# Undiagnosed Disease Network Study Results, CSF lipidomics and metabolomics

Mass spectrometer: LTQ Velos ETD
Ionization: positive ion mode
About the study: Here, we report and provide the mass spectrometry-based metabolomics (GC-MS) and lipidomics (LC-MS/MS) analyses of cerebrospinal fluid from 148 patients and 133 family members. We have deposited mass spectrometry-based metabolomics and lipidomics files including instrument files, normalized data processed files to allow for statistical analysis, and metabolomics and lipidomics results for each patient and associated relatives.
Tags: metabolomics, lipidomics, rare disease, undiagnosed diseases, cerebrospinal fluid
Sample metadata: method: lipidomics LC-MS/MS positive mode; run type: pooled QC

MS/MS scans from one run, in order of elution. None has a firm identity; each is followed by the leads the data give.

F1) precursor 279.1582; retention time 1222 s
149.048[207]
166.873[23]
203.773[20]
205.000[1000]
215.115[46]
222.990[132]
Ion formula C16H23O4+; adduct and structure open. This scan alone may not settle the call. Much of the strong signal is not assigned to this ion.

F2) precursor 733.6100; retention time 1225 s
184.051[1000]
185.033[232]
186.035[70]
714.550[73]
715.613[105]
Tentative composition C42H86O7P+. This scan alone may not settle the call.

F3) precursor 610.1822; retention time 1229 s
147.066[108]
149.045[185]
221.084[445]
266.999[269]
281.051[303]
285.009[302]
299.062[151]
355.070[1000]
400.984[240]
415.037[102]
Small ions: 149.045 C5H9O5+, 147.066 C6H11O4+.

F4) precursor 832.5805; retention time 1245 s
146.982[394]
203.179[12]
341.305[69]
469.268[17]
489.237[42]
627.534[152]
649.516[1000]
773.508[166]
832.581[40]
Tentatively the lipid PC 38:4 (C46H84NO8P, [M+Na]+). Confidence 0.50.
Peak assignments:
- 832.581 precursor
- 773.508 C43H75NaO8P+ loss of C3H9N
- 627.534 C41H71O4+
- 489.237 C25H39NaO6P+
- 341.305 C21H41O3+
- 146.982 C2H5NaO4P+

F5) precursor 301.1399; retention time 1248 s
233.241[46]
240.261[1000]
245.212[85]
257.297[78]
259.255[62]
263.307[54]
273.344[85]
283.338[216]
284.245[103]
Tentative composition C16H22NaO4+. This scan alone may not settle the call.

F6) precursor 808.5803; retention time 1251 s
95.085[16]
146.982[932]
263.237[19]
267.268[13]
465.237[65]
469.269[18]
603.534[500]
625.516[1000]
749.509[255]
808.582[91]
Tentative composition C44H84NNaO8P+. Confidence 0.64.
Peak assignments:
- 808.582 precursor
- 749.509 C41H75NaO8P+ loss of C3H9N
- 603.534 C39H71O4+
- 465.237 C23H39NaO6P+
- 146.982 C2H5NaO4P+

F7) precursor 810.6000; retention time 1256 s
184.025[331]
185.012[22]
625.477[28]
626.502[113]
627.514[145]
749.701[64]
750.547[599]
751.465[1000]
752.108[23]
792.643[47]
Ion formula C46H85NO8P+; adduct and structure open. This scan alone may not settle the call.

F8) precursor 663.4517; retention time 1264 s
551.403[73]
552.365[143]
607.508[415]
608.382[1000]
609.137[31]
Tentative composition C42H64O4P+. This scan alone may not settle the call. Much of the strong signal is not assigned to this ion.

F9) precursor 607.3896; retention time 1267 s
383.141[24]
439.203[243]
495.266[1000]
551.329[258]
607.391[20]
C38H56O4P+; most likely C38H55O4P as [M+H]+. No structure assigned. Class: Organic phosphoric acids and derivatives. Confidence 0.88.
Chance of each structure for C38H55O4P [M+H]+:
- 0.16 CC(C)(C)c1ccc(OP(=O)(Oc2ccc(C(C)(C)C)cc2C(C)(C)C)Oc2ccc(C(C)(C)C)cc2C(C)(C)C)cc1 (in silico)
- 0.04 (2-tert-butylphenyl) bis(2,4-ditert-butylphenyl) phosphate, CC(C)(C)c1ccc(OP(=O)(Oc2ccccc2C(C)(C)C)Oc2ccc(C(C)(C)C)cc2C(C)(C)C)c(C(C)(C)C)c1
- 0.80 something else
Peak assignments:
- 607.391 precursor
- 551.329 C34H48O4P+ loss of C4H8
- 495.266 C30H40O4P+ loss of C8H16
- 439.203 C26H32O4P+ loss of C12H24

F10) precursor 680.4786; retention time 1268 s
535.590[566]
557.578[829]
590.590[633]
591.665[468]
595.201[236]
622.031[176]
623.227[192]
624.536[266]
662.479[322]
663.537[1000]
Tentative composition C42H67NO4P+. This ion alone may not settle the call. Much of the strong signal is not assigned to this ion.

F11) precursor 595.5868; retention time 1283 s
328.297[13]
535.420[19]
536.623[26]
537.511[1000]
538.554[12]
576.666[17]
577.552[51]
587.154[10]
Ranked ion formulas (unconfirmed): C36H75N4O2+ (score 0.14, explains 56%).

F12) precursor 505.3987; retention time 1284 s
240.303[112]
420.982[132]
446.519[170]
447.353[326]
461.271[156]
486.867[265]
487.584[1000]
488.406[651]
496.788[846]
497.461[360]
Tentative composition C30H53N2O4+. This scan alone may not settle the call. Much of the strong signal is not assigned to this ion.

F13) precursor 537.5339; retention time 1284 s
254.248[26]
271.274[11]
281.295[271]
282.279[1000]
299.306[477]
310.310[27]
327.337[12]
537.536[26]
Likely N-[2-(hexadecanoylamino)ethyl]hexadecanamide, CCCCCCCCCCCCCCCC(=O)NCCNC(=O)CCCCCCCCCCCCCCC or a close isomer (C34H68N2O2, [M+H]+). Confidence 0.73.
Chance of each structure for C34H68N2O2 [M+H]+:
- 0.73 N-[2-(hexadecanoylamino)ethyl]hexadecanamide, CCCCCCCCCCCCCCCC(=O)NCCNC(=O)CCCCCCCCCCCCCCC
- 0.04 2-hexyl-N-[2-(2-hexyldecanoylamino)ethyl]decanamide, CCCCCCCCC(CCCCCC)C(=O)NCCNC(=O)C(CCCCCC)CCCCCCCC
- 0.23 something else
Peak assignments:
- 537.536 precursor
- 299.306 C18H39N2O+
- 282.279 C18H36NO+
- 281.295 C18H37N2+

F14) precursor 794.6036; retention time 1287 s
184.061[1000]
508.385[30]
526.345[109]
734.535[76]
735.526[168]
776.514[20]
C46H85NO7P+; most likely C46H84NO7P as [M+H]+. No structure assigned. This scan alone may not settle the call. Confidence 0.79.
Peak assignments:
- 184.061 C8H10NO4+

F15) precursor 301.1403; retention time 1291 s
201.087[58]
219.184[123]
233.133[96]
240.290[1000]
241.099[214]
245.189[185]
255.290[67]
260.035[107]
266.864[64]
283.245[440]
Tentative composition C16H22NaO4+. This scan alone may not settle the call.
